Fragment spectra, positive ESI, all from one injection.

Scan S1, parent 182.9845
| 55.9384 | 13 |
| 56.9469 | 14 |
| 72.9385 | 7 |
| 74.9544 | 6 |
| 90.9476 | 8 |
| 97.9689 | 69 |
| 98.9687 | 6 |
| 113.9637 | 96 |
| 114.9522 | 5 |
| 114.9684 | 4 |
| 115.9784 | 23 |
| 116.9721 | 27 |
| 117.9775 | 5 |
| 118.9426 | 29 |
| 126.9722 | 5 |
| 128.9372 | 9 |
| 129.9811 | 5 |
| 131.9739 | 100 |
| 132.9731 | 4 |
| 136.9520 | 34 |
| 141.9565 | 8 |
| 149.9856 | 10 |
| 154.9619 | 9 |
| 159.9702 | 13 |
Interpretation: Reads as inorganic or metal-containing ion. Confidence 0.80. Elutes at 13.5 min.

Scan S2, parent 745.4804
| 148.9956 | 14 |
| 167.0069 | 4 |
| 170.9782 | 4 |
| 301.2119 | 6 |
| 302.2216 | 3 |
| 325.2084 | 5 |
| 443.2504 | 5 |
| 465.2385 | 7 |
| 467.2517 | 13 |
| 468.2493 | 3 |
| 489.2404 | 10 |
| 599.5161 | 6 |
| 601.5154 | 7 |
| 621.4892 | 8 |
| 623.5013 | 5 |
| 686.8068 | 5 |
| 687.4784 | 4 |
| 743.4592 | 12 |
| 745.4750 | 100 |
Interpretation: Best ion formula, uncertain: C41H71NaO8P+. This scan alone may not settle the call. Elutes at 12.1 min.

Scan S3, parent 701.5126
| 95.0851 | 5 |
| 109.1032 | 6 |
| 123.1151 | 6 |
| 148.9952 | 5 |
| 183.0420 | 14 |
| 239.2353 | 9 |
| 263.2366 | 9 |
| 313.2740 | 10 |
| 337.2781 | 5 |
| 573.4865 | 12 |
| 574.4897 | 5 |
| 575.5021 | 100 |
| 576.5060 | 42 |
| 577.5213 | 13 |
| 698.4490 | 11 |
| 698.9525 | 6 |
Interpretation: Likely formula C39H73O8P ([M+H]+, ion C39H74O8P+). Class: Glycerophospholipids. Confidence 0.98. Elutes at 11.4 min.
Fragment ions: 95.0851 C7H11+; 183.0420 C5H12O5P+; 263.2366 C18H31O+; 313.2740 C19H37O3+; 573.4865 C37H65O4+; 575.5021 C37H67O4+; 577.5213 C37H69O4+
Chance of each structure for C39H73O8P [M+H]+: 1-palmitoyl-2-linoleoyl-glycero-3-phosphoethanol, CCCCCC=CCC=CCCCCCCCC(=O)OC(COC(=O)CCCCCCCCCCCCCCC)COP(=O)(O)OCC, p=0.30; CCCCCC=CCC=CCCCCCCCC(=O)OCC(COP(=O)(O)OCC)OC(=O)CCCCCCCCCCCCCCC, p=0.13; CCCCCC=CCC=CCCCCCCCC(=O)OC(COC(=O)C(C)CCCCCCCCCCCCC)COP(=O)(O)OCC, p=0.03; none of these, p=0.54

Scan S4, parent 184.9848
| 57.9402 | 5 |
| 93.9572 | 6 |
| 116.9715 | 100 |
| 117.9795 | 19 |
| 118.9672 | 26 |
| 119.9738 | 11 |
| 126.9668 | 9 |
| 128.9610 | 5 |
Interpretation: Reads as inorganic or metal-containing ion. Confidence 0.80. Elutes at 12.0 min.

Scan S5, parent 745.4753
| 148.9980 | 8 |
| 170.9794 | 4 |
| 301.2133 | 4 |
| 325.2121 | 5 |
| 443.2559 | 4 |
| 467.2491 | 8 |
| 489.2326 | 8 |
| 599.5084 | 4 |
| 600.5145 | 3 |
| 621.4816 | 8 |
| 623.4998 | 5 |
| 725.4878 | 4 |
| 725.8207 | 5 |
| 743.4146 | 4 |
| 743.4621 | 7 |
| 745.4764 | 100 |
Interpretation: Best ion formula, uncertain: C41H71NaO8P+. This scan alone may not settle the call. Elutes at 12.8 min.

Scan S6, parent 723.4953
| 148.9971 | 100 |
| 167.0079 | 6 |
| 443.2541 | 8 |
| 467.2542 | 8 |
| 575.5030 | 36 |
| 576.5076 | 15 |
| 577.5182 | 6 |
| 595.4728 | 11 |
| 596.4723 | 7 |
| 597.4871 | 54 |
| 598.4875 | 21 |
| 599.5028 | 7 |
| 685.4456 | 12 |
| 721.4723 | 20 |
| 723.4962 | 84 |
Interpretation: [M+Na]+ of C39H73O8P; a weak lead is CCCCCC=CCC=CCCCCCCCC(=O)OCC(COP(=O)(O)OCC)OC(=O)CCCCCCCCCCCCCCC or something close to it. Class: Glycerophospholipids. Confidence 0.53. Elutes at 12.1 min.
Fragment ions: 148.9971 C2H7NaO4P+; 167.0079 C2H9NaO5P+; 467.2542 C23H41NaO6P+; 599.5028 C37H68NaO4+; 723.4962 precursor
Chance of each structure for C39H73O8P [M+Na]+: 1-palmitoyl-2-linoleoyl-glycero-3-phosphoethanol, CCCCCC=CCC=CCCCCCCCC(=O)OC(COC(=O)CCCCCCCCCCCCCCC)COP(=O)(O)OCC, p=0.30; CCCCCC=CCC=CCCCCCCCC(=O)OCC(COP(=O)(O)OCC)OC(=O)CCCCCCCCCCCCCCC, p=0.20; CCCCCC=CCC=CCCCCCCCC(=O)OC(COC(=O)C(C)CCCCCCCCCCCCC)COP(=O)(O)OCC, p=0.04; none of these, p=0.46

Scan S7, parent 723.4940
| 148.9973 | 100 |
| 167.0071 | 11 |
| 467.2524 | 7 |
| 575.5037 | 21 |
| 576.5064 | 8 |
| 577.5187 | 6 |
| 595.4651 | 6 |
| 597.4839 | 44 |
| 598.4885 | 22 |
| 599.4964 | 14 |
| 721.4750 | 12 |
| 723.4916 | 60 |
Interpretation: [M+Na]+ of C39H73O8P; a weak lead is CCCCCC=CCC=CCCCCCCCC(=O)OCC(COP(=O)(O)OCC)OC(=O)CCCCCCCCCCCCCCC or something close to it. Class: Glycerophospholipids. Confidence 0.53. Elutes at 11.5 min.
Fragment ions: 148.9973 C2H7NaO4P+; 467.2524 C23H41NaO6P+; 723.4916 precursor
Chance of each structure for C39H73O8P [M+Na]+: 1-palmitoyl-2-linoleoyl-glycero-3-phosphoethanol, CCCCCC=CCC=CCCCCCCCC(=O)OC(COC(=O)CCCCCCCCCCCCCCC)COP(=O)(O)OCC, p=0.30; CCCCCC=CCC=CCCCCCCCC(=O)OCC(COP(=O)(O)OCC)OC(=O)CCCCCCCCCCCCCCC, p=0.20; CCCCCC=CCC=CCCCCCCCC(=O)OC(COC(=O)C(C)CCCCCCCCCCCCC)COP(=O)(O)OCC, p=0.04; none of these, p=0.46

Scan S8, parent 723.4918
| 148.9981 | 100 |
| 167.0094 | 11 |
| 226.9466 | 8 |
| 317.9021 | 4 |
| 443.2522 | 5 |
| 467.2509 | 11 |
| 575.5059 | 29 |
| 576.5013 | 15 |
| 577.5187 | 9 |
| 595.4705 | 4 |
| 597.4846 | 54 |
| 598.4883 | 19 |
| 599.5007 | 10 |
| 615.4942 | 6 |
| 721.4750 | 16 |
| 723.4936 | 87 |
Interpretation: [M+Na]+ of C39H73O8P; a weak lead is CCCCCC=CCC=CCCCCCCCC(=O)OCC(COP(=O)(O)OCC)OC(=O)CCCCCCCCCCCCCCC or something close to it. Class: Glycerophospholipids. Confidence 0.53. Elutes at 13.1 min.
Fragment ions: 148.9981 C2H7NaO4P+; 443.2522 C21H41NaO6P+; 575.5059 C37H67O4+; 599.5007 C37H68NaO4+; 615.4942 C37H68NaO5+; 723.4936 precursor
Chance of each structure for C39H73O8P [M+Na]+: 1-palmitoyl-2-linoleoyl-glycero-3-phosphoethanol, CCCCCC=CCC=CCCCCCCCC(=O)OC(COC(=O)CCCCCCCCCCCCCCC)COP(=O)(O)OCC, p=0.30; CCCCCC=CCC=CCCCCCCCC(=O)OCC(COP(=O)(O)OCC)OC(=O)CCCCCCCCCCCCCCC, p=0.20; CCCCCC=CCC=CCCCCCCCC(=O)OC(COC(=O)C(C)CCCCCCCCCCCCC)COP(=O)(O)OCC, p=0.04; none of these, p=0.46

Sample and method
MS platform: maXis
Preparation in this study: Standard ethanol extraction; C18 reversed-phase UHPLC; Bruker maXis Impact QTOF, positive polarity LC-MS/MS.
Study design: Global FoodOmics survey of grain, nut, seed and legume foods, each extracted with ethanol and profiled by untargeted LC-MS/MS. The runs compare food types; no intervention is applied.
Material: standard mix
Run type: standard
Method: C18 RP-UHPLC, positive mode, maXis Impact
Data set: GFOP - Food - Plate11 grain nut
Tags: Global FoodOmics, GFOP, food, grain, nut, metabolome
